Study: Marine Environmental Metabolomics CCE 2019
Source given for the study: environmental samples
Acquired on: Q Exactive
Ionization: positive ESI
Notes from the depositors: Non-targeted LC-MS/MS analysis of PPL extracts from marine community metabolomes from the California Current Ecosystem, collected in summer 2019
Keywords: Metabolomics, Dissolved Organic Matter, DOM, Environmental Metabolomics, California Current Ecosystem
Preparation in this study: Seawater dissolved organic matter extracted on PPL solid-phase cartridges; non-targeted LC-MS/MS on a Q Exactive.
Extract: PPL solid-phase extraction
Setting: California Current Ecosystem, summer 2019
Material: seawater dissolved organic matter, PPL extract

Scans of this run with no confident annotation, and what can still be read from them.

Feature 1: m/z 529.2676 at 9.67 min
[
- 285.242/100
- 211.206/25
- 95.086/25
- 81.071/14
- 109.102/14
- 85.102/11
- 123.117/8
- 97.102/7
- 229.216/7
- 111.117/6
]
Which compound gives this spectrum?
Probably SQMG 14:0, C23H44O11S, as [M+H]+. Confidence 0.82.
Peaks:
  285.242 C17H33O3+
  229.216 C14H29O2+
  211.206 C14H27O+
  123.117 C9H15+
  111.117 C8H15+
  109.102 C8H13+
  97.102 C7H13+
  95.086 C7H11+
  85.102 C6H13+
  81.071 C6H9+

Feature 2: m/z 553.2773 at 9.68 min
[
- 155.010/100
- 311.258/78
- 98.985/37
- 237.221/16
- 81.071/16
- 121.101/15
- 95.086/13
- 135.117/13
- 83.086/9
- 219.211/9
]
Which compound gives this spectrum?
Tentatively the lipid LPI 16:1 (C25H47O12P, [M+H-H2O]+). Confidence 0.68.
Peaks:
  311.258 C19H35O3+
  237.221 C16H29O+
  219.211 C16H27+
  155.010 C3H8O5P+
  135.117 C10H15+
  121.101 C9H13+
  98.985 H4O4P+
  95.086 C7H11+
  83.086 C6H11+
  81.071 C6H9+

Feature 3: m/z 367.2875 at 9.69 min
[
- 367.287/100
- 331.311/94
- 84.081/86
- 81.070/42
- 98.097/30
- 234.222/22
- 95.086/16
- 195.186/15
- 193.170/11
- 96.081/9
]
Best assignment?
Precursor loses HCl to 331.311. Low-mass fragments fit 98.097 C6H12N+, 96.081 C6H10N+, 95.086 C7H11+, 84.081 C5H10N+, 81.070 C6H9+. Possible markers: 84.081 (lysine or pipecolate immonium).

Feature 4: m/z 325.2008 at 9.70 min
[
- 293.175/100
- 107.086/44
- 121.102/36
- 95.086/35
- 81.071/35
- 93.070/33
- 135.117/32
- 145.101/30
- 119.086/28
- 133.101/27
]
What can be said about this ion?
C18H29O5+; most likely C18H28O5 as [M+H]+. No structure assigned. Confidence 0.81.
Peaks:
  293.175 C17H25O4+ (loss of CH4O)
  145.101 C11H13+ (loss of C7H16O5)
  135.117 C10H15+ (loss of C8H14O5)
  121.102 C9H13+
  119.086 C9H11+
  107.086 C8H11+
  95.086 C7H11+
  93.070 C7H9+
  81.071 C6H9+

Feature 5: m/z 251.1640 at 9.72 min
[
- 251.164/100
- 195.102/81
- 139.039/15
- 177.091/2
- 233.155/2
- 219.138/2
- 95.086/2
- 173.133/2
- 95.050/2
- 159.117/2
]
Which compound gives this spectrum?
Tentatively 3,5-Di-Tert-Butyl-4-Hydroxybenzoic Acid, CC(C)(C)c1cc(C(=O)O)cc(C(C)(C)C)c1O (C15H22O3, [M+H]+). Likely class: Benzene and substituted derivatives. Confidence 0.56.
Peaks:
  251.164 precursor
  195.102 C11H15O3+ (loss of C4H8)
  139.039 C7H7O3+ (loss of C8H16)
Structure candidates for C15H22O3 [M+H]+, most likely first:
  3,5-Di-Tert-Butyl-4-Hydroxybenzoic Acid, CC(C)(C)c1cc(C(=O)O)cc(C(C)(C)C)c1O 56%
  not listed 44%

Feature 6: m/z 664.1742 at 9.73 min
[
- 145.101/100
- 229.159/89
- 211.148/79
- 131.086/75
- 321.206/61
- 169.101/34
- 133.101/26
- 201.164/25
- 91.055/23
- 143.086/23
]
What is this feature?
Low-mass fragments fit 169.101 C13H13+, 145.101 C11H13+, 143.086 C11H11+, 131.086 C10H11+, 91.055 C7H7+. Possible markers: 91.055 (benzyl or tropylium).

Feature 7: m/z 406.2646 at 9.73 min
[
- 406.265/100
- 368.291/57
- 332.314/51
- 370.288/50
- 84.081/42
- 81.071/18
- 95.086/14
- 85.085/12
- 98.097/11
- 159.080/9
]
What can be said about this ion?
Low-mass fragments fit 98.097 C6H12N+, 95.086 C7H11+, 84.081 C5H10N+, 81.071 C6H9+. Possible markers: 84.081 (lysine or pipecolate immonium).

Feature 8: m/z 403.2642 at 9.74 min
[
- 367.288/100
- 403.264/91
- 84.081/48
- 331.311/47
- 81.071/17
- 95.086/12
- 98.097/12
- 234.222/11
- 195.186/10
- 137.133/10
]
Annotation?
Precursor loses HCl to 367.288. Low-mass fragments fit 137.133 C10H17+, 98.097 C6H12N+, 95.086 C7H11+, 84.081 C5H10N+, 81.071 C6H9+. Possible markers: 84.081 (lysine or pipecolate immonium).

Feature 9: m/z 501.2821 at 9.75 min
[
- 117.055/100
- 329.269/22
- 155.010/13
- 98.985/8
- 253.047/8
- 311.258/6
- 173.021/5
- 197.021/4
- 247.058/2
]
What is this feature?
Tentatively the lipid LPG 16:0;O (C22H45O10P, [M+H]+). Confidence 0.63.
Peaks:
  253.047 C8H14O7P+
  197.021 C5H10O6P+
  173.021 C3H10O6P+
  155.010 C3H8O5P+
  117.055 C5H9O3+
  98.985 H4O4P+

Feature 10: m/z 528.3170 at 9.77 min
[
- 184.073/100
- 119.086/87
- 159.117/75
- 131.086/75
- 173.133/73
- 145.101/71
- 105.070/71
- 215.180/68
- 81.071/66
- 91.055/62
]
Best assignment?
Low-mass fragments fit 173.133 C13H17+, 159.117 C12H15+, 145.101 C11H13+, 131.086 C10H11+, 119.086 C9H11+, 105.070 C8H9+, 91.055 C7H7+, 81.071 C6H9+. Possible markers: 91.055 (benzyl or tropylium).

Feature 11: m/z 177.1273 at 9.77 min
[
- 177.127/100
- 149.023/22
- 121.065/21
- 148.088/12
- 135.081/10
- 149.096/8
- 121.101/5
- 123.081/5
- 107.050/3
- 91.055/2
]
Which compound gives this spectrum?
The ion is C12H17O+. Confidence 1.00.
Peaks:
  177.127 precursor
  149.096 C10H13O+ (loss of C2H4)
  148.088 C10H12O+•
  135.081 C9H11O+ (loss of C3H6)
  123.081 C8H11O+ (loss of C4H6)
  121.101 C9H13+ (loss of C3H4O)
  121.065 C8H9O+ (loss of C4H8)
  107.050 C7H7O+ (loss of C5H10)
  91.055 C7H7+ (loss of C5H10O)

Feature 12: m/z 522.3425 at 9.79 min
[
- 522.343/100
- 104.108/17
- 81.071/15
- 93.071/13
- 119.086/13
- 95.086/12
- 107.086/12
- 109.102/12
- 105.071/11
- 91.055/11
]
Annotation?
Low-mass fragments fit 119.086 C9H11+, 109.102 C8H13+, 107.086 C8H11+, 105.071 C8H9+, 104.108 C5H14NO+, 95.086 C7H11+, 93.071 C7H9+, 91.055 C7H7+. Possible markers: 104.108 (choline), 91.055 (benzyl or tropylium).

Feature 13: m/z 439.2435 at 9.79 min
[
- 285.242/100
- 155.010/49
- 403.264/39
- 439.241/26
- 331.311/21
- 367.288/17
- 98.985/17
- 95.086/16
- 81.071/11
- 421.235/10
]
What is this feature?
Low-mass fragments fit 95.086 C7H11+, 81.071 C6H9+.

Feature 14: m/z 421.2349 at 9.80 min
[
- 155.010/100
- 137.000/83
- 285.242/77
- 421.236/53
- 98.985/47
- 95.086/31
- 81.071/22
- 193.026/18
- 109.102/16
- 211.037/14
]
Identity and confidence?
Tentatively the lipid LPG 14:0 (C20H41O9P, [M+H-2H2O]+). Confidence 0.51.
Peaks:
  421.236 precursor
  285.242 C17H33O3+ (loss of C3H5O4P)
  211.037 C6H12O6P+
  193.026 C6H10O5P+
  155.010 C3H8O5P+
  137.000 C3H6O4P+
  109.102 C8H13+
  98.985 H4O4P+
  95.086 C7H11+
  81.071 C6H9+

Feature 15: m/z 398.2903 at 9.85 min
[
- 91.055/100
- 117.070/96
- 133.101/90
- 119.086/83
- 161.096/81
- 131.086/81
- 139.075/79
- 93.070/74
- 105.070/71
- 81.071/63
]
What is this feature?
C22H40NO5+; most likely C22H36O5 as [M+NH4]+. No structure assigned. Confidence 0.78.
Peaks:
  161.096 C11H13O+
  139.075 C8H11O2+
  131.086 C10H11+
  119.086 C9H11+
  117.070 C9H9+
  105.070 C8H9+
  93.070 C7H9+
  91.055 C7H7+
  81.071 C6H9+

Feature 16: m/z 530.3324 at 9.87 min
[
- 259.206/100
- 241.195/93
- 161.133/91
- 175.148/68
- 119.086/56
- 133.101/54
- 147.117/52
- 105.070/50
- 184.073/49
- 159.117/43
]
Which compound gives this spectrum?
Candidate ion formulas, none certain: C27H48NO9+ 0.87. Under C27H48NO9+: fragment formulas: 259.206 C18H27O+, 241.195 C18H25+, 175.148 C13H19+, 161.133 C12H17+, 159.117 C12H15+, 147.117 C11H15+, 119.086 C9H11+, 105.070 C8H9+.

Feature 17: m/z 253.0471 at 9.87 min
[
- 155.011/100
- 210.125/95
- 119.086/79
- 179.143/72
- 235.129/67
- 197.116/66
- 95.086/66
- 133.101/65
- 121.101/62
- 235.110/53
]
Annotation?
Ion formula probably C10H14KO5+.

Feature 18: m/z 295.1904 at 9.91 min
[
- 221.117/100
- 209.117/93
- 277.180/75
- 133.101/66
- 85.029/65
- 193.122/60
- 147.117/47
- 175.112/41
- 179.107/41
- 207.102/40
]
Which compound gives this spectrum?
Precursor loses H2O to 277.180. Low-mass fragments fit 147.117 C11H15+, 85.029 C4H5O2+.

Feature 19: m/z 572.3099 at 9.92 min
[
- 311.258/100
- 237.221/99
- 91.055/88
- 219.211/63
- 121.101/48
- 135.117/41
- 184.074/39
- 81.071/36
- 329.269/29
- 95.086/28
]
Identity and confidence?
Low-mass fragments fit 135.117 C10H15+, 121.101 C9H13+, 95.086 C7H11+, 91.055 C7H7+, 81.071 C6H9+. Possible markers: 91.055 (benzyl or tropylium).

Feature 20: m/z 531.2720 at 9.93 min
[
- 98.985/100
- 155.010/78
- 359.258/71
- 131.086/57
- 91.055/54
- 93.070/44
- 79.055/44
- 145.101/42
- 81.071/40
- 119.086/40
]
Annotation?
Tentatively the lipid LPG 20:5 (C26H43O9P, [M+H]+). Confidence 0.59.
Peaks:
  359.258 C23H35O3+ (loss of C3H9O6P)
  155.010 C3H8O5P+
  145.101 C11H13+
  131.086 C10H11+
  119.086 C9H11+
  98.985 H4O4P+
  93.070 C7H9+
  91.055 C7H7+
  81.071 C6H9+
  79.055 C6H7+

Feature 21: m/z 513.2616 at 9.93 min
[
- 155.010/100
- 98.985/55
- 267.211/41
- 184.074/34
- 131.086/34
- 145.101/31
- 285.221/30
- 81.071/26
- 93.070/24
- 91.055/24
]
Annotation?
Candidate ion formulas, none certain: C26H42O8P+ 0.39. Low-mass fragments fit 145.101 C11H13+, 131.086 C10H11+, 93.070 C7H9+, 91.055 C7H7+, 81.071 C6H9+. Possible markers: 91.055 (benzyl or tropylium).

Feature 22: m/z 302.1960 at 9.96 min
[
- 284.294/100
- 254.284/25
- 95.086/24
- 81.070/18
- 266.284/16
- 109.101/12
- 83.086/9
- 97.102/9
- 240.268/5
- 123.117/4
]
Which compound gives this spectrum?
Ion formula probably C15H28NO5+. Much of the strong signal is not assigned to this ion.

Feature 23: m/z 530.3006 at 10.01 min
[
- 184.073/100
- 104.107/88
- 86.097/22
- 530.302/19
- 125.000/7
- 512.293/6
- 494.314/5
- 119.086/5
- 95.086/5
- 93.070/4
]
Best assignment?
Candidate ion formulas, none certain: C32H40N3O4+ 0.18. Low-mass fragments fit 104.107 C5H14NO+, 86.097 C5H12N+. Possible markers: 104.107 (choline).

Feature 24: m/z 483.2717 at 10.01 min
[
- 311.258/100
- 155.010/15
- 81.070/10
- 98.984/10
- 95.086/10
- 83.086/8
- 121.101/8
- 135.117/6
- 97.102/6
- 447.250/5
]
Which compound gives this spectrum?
The ion is C22H44O9P+.

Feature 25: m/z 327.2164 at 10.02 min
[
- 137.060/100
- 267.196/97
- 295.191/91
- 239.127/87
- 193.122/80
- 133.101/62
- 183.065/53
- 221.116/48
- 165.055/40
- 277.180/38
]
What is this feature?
C18H31O5+; most likely C18H30O5 as [M+H]+. No structure assigned. Confidence 0.85.
Peaks:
  295.191 C17H27O4+ (loss of CH4O)
  277.180 C17H25O3+ (loss of CH6O2)
  267.196 C16H27O3+ (loss of C2H4O2)
  193.122 C12H17O2+ (loss of C6H14O3)
  183.065 C9H11O4+ (loss of C9H20O)
  165.055 C9H9O3+ (loss of C9H22O2)
  137.060 C8H9O2+ (loss of C10H22O3)

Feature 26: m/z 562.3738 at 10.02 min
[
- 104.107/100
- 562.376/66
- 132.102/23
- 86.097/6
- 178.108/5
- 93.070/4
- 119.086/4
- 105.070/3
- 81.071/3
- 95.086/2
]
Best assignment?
Ion formula probably C32H52NO7+. Confidence 0.85.
Peaks:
  562.376 precursor
  178.108 C7H16NO4+
  132.102 C6H14NO2+
  104.107 C5H14NO+
  86.097 C5H12N+

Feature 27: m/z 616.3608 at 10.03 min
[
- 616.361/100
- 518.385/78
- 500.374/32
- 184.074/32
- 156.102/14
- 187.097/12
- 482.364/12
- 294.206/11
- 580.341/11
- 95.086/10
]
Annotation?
Candidate ion formulas, none certain: C31H55NO9P+ 0.87. If right, neutral C31H54NO9P, [M+H]+. Under C31H55NO9P+: fragment formulas: 580.341 C31H51NO7P+, 518.385 C31H52NO5+, 294.206 C17H28NO3+, 187.097 C9H15O4+, 184.074 C5H15NO4P+, 156.102 C8H14NO2+, 95.086 C7H11+. Precursor loses 2 H2O to 580.341, H3PO4 to 518.385.

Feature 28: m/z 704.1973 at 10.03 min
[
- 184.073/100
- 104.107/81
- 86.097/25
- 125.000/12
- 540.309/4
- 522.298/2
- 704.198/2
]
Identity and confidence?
Low-mass fragments fit 104.107 C5H14NO+, 86.097 C5H12N+. Possible markers: 104.107 (choline).

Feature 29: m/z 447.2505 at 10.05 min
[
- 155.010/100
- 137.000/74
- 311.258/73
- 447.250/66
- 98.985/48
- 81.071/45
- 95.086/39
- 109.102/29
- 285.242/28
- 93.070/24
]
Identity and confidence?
Ion formula probably C22H40O7P+. Likely class: Glycerophospholipids. Confidence 0.78.
Peaks:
  447.250 precursor
  285.242 C17H33O3+ (loss of C5H7O4P)
  155.010 C3H8O5P+
  137.000 C3H6O4P+
  109.102 C8H13+
  98.985 H4O4P+
  95.086 C7H11+
  93.070 C7H9+
  81.071 C6H9+

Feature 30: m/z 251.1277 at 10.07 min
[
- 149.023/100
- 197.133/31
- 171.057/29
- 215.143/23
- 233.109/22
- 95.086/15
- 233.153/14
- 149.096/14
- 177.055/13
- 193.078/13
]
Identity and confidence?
Low-mass fragments fit 149.096 C10H13O+, 149.023 C8H5O3+, 95.086 C7H11+. Possible markers: 149.023 (phthalate).
